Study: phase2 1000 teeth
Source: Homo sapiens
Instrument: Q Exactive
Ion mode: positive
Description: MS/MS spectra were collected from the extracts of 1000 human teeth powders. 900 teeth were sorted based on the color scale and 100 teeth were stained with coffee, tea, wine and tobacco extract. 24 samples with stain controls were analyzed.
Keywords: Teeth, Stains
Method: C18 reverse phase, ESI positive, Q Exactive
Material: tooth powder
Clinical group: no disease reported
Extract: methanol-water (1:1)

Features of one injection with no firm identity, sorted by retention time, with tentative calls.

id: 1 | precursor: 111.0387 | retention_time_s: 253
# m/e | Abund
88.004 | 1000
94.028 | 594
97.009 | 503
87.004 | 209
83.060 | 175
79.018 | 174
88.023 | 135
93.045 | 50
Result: Formula: undetermined. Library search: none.

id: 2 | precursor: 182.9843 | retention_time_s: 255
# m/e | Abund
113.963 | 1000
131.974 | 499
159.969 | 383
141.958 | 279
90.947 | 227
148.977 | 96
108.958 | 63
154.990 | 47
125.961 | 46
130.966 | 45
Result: Probably not a sample metabolite as such: iron adduct ion, FeC5H7N2O2+.

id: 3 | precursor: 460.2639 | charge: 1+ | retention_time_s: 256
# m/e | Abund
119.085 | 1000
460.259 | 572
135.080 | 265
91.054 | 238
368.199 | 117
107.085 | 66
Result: By mass alone: 119.085 C9H11+, 107.085 C8H11+, 91.054 C7H7+. Ranked ion formulas (unconfirmed): C24H39NNaO6+ 0.11. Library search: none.

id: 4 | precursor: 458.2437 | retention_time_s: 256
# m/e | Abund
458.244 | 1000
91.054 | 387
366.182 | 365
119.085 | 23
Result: By mass alone: 119.085 C9H11+, 91.054 C7H7+. Formula: undetermined. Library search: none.

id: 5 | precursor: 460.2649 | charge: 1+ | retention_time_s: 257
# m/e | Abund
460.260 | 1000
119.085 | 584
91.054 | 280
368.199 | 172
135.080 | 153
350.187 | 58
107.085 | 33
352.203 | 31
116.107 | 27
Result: By mass alone: 119.085 C9H11+, 107.085 C8H11+, 91.054 C7H7+. Formula: undetermined. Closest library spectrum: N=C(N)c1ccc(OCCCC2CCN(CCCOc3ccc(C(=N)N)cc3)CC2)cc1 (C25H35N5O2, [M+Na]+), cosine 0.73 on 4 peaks; too weak to name it.

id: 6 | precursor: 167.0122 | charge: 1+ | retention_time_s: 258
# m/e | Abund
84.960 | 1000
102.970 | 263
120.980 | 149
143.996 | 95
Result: Likely inorganic or metal-containing ion.

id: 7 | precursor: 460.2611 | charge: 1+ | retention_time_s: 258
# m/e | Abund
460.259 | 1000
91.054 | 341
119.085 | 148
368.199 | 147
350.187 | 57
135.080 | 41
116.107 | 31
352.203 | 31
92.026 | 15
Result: By mass alone: 135.080 C9H11O+, 119.085 C9H11+, 116.107 C6H14NO+, 91.054 C7H7+. Ranked ion formulas (unconfirmed): C25H38N3O3S+ 0.35; C26H39NO4P+ 0.12. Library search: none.

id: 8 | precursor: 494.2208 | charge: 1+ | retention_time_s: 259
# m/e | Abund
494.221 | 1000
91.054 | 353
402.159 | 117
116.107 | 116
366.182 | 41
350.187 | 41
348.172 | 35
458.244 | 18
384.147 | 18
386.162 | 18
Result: By mass alone: 116.107 C6H14NO+, 91.054 C7H7+. Formula: undetermined. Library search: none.

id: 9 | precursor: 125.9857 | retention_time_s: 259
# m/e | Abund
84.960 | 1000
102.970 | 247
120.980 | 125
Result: Probably not a sample metabolite as such: calcium adduct ion, CaC3H4NO2+.

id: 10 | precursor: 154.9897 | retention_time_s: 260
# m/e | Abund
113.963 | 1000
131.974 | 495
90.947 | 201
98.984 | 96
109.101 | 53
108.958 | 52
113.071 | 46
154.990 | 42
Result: Likely inorganic or metal-containing ion.

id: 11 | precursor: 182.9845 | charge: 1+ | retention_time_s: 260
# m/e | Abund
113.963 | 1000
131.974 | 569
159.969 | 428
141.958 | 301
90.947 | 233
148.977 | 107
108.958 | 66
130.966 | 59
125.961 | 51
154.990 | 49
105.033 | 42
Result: Probably not a sample metabolite as such: iron adduct ion, FeC5H7N2O2+.

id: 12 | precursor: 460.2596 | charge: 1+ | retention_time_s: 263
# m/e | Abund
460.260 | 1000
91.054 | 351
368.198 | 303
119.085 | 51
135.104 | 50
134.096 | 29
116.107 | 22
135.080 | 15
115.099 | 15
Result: By mass alone: 134.096 C9H12N+, 119.085 C9H11+, 91.054 C7H7+. Ranked ion formulas (unconfirmed): C26H39NO4P+ 0.31. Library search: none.

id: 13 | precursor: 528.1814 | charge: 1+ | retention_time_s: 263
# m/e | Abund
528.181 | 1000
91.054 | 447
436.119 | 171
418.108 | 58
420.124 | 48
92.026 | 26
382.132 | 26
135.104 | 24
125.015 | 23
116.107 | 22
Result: By mass alone: 91.054 C7H7+. Ranked ion formulas (unconfirmed): C20H35NO13P+ 0.34. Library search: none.

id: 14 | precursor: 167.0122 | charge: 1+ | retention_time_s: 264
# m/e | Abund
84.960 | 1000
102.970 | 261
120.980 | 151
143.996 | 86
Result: Likely inorganic or metal-containing ion.

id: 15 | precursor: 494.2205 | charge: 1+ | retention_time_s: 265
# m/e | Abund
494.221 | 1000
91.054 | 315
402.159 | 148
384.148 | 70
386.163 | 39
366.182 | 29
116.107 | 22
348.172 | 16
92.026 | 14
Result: By mass alone: 116.107 C6H14NO+, 91.054 C7H7+. Ranked ion formulas (unconfirmed): C25H36NO7S+ 0.09. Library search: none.

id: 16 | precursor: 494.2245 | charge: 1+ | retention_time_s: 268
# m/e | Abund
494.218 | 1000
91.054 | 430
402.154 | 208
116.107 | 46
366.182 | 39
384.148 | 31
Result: By mass alone: 116.107 C6H14NO+, 91.054 C7H7+. Formula: undetermined. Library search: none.
